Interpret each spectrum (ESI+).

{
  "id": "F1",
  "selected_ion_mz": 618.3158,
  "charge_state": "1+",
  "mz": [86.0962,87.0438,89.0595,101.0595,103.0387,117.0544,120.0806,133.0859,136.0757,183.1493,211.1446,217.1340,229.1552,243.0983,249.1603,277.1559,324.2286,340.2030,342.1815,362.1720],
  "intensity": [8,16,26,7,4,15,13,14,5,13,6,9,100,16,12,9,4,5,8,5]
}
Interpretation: Ion formula probably C30H44N5O9+. Estimated probability 0.54. tR 5.6 min.
Peak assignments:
- m/z 362.1720 C18H24N3O5+
- m/z 342.1815 C19H24N3O3+
- m/z 340.2030 C20H26N3O2+
- m/z 324.2286 C17H30N3O3+
- m/z 277.1559 C15H21N2O3+
- m/z 249.1603 C14H21N2O2+
- m/z 243.0983 C10H15N2O5+
- m/z 229.1552 C11H21N2O3+
- m/z 217.1340 C13H17N2O+
- m/z 211.1446 C11H19N2O2+
- m/z 183.1493 C10H19N2O+
- m/z 136.0757 C8H10NO+
- m/z 120.0806 C8H10N+
- m/z 117.0544 C5H9O3+
- m/z 103.0387 C4H7O3+
- m/z 101.0595 C5H9O2+
- m/z 89.0595 C4H9O2+
- m/z 87.0438 C4H7O2+
- m/z 86.0962 C5H12N+

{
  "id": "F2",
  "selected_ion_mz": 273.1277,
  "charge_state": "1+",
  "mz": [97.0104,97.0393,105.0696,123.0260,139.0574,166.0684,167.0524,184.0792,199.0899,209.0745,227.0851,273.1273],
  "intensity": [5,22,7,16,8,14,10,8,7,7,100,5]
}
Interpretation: Tentatively CCOC(=O)CCCCC1SCC2NC(=O)NC21 or a related isomer (C12H20N2O3S, [M+H]+). Class: Biotin and derivatives. Estimated probability 0.52. tR 5.7 min.
Ranked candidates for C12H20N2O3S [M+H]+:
- CCOC(=O)CCCCC1SCC2NC(=O)NC21 (0.40)
- something else (0.60)
Peak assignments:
- m/z 273.1273 C12H21N2O3S+ (precursor)
- m/z 227.0851 C10H15N2O2S+ (C2H6O lost)
- m/z 209.0745 C10H13N2OS+ (C2H8O2 lost)
- m/z 199.0899 C9H15N2OS+ (C3H6O2 lost)
- m/z 184.0792 C9H14NOS+ (C3H7NO2 lost)
- m/z 167.0524 C9H11OS+
- m/z 166.0684 C9H12NS+
- m/z 139.0574 C8H11S+
- m/z 123.0260 C7H7S+
- m/z 105.0696 C8H9+
- m/z 97.0393 C4H5N2O+
- m/z 97.0104 C5H5S+

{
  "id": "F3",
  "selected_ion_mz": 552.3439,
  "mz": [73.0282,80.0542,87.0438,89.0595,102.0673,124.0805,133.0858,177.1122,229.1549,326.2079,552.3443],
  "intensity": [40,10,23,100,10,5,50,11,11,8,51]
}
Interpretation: Low-mass fragments fit 89.0595 C4H9O2+, 87.0438 C4H7O2+, 73.0282 C3H5O2+. No formula scored well. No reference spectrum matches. tR 6.0 min.

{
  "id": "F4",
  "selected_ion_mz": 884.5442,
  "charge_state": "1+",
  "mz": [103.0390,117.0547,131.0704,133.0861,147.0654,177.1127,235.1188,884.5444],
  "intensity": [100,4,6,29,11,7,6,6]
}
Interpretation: Low-mass fragments fit 147.0654 C6H11O4+, 131.0704 C6H11O3+, 103.0390 C4H7O3+. No formula scored well. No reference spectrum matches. tR 6.0 min.

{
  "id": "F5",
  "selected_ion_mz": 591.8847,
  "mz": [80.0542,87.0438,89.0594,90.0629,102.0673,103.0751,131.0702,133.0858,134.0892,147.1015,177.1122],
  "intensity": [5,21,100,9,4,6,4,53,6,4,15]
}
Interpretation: Low-mass fragments fit 103.0751 C5H11O2+, 89.0594 C4H9O2+, 87.0438 C4H7O2+. No formula scored well. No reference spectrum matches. tR 6.0 min.

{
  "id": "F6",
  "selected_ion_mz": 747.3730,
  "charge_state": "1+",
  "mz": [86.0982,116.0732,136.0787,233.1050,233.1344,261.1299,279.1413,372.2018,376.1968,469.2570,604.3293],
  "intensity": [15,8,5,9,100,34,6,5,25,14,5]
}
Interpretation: C39H51N6O9+; most likely C39H50N6O9 as [M+H]+. No structure assigned. tR 6.1 min.

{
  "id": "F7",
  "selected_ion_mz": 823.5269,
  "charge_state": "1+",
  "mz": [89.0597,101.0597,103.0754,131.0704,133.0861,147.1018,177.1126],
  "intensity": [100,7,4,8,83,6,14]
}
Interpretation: Low-mass fragments fit 147.1018 C7H15O3+, 131.0704 C6H11O3+, 101.0597 C5H9O2+, 89.0597 C4H9O2+. No formula scored well. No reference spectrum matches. tR 6.2 min.

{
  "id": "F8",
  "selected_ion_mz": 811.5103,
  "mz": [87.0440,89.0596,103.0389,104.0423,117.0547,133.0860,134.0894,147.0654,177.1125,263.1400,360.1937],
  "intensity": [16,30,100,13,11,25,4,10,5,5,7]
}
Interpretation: Ion formula probably C42H67N8O8+. Another ion of the same compound would help confirm this. Estimated probability 0.54. tR 6.2 min.
Peak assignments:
- m/z 360.1937 C20H22N7+
- m/z 263.1400 C14H19N2O3+
- m/z 147.0654 C6H11O4+
- m/z 117.0547 C5H9O3+
- m/z 103.0389 C4H7O3+
- m/z 87.0440 C4H7O2+

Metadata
Sample origin: Escherichia coli
Acquired on: Orbitrap ID-X
Extract: XAD resin
Medium: M20
Method: Orbitrap ID-X LC-MS/MS
Dataset: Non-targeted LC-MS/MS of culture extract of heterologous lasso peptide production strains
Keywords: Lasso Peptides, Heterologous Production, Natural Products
